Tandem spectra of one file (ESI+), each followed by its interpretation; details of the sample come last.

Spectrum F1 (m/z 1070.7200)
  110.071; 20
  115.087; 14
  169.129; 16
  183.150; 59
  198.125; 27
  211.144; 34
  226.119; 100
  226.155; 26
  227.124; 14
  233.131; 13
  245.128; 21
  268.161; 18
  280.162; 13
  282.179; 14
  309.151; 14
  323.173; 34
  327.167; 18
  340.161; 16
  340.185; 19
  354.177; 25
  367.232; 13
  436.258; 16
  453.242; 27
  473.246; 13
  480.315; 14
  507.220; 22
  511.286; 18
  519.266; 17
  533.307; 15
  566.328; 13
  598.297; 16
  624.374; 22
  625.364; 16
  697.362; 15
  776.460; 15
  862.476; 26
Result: Low-mass fragments fit 115.087 C5H11N2O+, 110.071 C5H8N3+. No formula scored well. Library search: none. Retention 5.3 min.

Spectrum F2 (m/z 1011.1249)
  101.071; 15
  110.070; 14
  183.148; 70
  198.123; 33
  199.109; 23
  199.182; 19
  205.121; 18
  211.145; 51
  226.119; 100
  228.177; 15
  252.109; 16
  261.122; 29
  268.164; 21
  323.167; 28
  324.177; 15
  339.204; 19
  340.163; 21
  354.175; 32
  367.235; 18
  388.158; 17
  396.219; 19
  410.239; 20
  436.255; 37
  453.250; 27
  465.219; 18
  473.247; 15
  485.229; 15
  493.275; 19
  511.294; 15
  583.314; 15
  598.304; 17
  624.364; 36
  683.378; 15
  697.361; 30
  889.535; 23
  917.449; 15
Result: Low-mass fragments fit 101.071 C4H9N2O+. No formula scored well. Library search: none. Retention 5.3 min.

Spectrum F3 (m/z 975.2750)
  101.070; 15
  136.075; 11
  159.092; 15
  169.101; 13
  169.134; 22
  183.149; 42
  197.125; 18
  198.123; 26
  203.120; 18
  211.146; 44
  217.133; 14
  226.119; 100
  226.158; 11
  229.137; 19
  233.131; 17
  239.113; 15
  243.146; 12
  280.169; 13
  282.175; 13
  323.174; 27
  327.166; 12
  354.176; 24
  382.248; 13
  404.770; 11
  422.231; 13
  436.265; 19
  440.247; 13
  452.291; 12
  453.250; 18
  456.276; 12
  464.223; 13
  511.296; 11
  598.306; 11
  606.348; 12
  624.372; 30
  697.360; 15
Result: Low-mass fragments fit 169.101 C13H13+, 159.092 C10H11N2+. No formula scored well. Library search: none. Retention 5.4 min.

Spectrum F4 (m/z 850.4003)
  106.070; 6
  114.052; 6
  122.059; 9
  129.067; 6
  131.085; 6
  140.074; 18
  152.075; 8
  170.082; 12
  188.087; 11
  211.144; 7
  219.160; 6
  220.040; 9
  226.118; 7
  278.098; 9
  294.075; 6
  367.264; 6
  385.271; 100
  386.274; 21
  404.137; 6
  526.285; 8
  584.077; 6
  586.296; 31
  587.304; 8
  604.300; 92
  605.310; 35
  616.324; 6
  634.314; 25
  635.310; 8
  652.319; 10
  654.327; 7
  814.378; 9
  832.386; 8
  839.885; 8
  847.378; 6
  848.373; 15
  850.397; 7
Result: Low-mass fragments fit 170.082 C8H12NO3+, 131.085 C10H11+. No formula scored well. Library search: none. Retention 6.0 min.

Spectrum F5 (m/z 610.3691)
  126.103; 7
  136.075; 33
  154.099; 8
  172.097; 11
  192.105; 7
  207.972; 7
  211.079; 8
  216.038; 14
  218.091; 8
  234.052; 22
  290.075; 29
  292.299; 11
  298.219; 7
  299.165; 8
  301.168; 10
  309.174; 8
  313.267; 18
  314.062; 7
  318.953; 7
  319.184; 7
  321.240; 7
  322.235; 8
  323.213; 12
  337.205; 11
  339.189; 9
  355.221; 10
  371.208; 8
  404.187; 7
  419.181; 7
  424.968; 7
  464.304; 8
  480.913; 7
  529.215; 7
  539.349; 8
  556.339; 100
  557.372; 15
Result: Mass differences fit 3 H2O to 556.339. Low-mass fragments fit 126.103 C6H12N3+. No formula scored well. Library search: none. Retention 6.8 min.

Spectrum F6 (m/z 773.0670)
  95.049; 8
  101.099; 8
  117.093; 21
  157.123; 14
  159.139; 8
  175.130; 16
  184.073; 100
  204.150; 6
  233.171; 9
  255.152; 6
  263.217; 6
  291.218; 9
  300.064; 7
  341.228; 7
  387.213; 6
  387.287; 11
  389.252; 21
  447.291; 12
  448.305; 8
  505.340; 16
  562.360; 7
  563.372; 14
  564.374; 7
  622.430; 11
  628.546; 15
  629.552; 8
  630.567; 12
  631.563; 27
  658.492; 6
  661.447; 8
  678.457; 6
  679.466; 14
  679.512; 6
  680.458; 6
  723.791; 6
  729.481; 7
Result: Low-mass fragments fit 157.123 C9H17O2+, 95.049 C6H7O+. No formula scored well. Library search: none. Retention 9.6 min.

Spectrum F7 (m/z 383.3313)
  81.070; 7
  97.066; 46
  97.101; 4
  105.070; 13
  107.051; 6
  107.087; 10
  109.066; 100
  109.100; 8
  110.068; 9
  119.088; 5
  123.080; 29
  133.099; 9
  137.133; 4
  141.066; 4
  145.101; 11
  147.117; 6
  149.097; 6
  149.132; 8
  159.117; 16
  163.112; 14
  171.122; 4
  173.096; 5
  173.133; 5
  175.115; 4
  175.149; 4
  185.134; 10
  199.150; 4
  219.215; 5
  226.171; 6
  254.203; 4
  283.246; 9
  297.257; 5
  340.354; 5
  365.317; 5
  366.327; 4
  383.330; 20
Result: Tentative composition C27H43O+. A better scan would help confirm this. Confidence 0.78. Retention 9.8 min.
Peaks: 383.330 precursor; 199.150 C15H19+ loss of C12H24O; 175.149 C13H19+; 173.133 C13H17+; 173.096 C12H13O+; 163.112 C11H15O+; 159.117 C12H15+; 147.117 C11H15+; 145.101 C11H13+; 137.133 C10H17+; 123.080 C8H11O+; 109.066 C7H9O+; 105.070 C8H9+; 81.070 C6H9+
Structure candidates for C27H42O [M+H]+, most likely first: CC(C)CCCC(C)C1CCC2C3=CCC4=CC(=O)CCC4(C)C3CCC21C 6%; CCC(C)C=CC(C)C1CCC2C3CCC4=CC(=O)CCC4(C)C3CCC12C 4%; CC(=CCCC(C)C)C1CCC2C3CCC4=CC(=O)CCC4(C)C3CCC12C 4%; CC(C)CCCC(C)C1=CCC2C3CCC4=CC(=O)CCC4(C)C3CCC12C 3%; not listed 83%

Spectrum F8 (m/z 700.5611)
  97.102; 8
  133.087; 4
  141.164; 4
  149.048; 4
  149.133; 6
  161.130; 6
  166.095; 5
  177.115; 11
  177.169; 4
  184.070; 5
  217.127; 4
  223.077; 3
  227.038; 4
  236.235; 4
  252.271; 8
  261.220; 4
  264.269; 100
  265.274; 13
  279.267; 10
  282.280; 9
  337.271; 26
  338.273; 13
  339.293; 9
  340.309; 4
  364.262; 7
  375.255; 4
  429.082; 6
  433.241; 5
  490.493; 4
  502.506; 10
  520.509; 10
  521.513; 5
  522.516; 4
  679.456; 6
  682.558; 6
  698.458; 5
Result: Low-mass fragments fit 149.133 C11H17+, 97.102 C7H13+. No formula scored well. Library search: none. Retention 9.9 min.

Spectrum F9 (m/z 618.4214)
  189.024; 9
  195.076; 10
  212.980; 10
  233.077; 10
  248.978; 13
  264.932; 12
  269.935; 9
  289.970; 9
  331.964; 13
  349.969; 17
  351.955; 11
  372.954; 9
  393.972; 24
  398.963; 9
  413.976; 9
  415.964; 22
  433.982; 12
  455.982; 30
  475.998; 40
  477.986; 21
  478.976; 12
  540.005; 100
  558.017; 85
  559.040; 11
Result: Tentative composition C32H60NO10+. This spectrum alone may not be enough to confirm it. Some main peaks are unassigned, so the spectrum may be mixed. Retention 11.2 min.

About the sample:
Source: Homo sapiens
Instrument: maXis
Clinical group: healthy
Method: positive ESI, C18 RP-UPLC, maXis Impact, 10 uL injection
Extract: methanol-water (4:1)
Material: breast milk
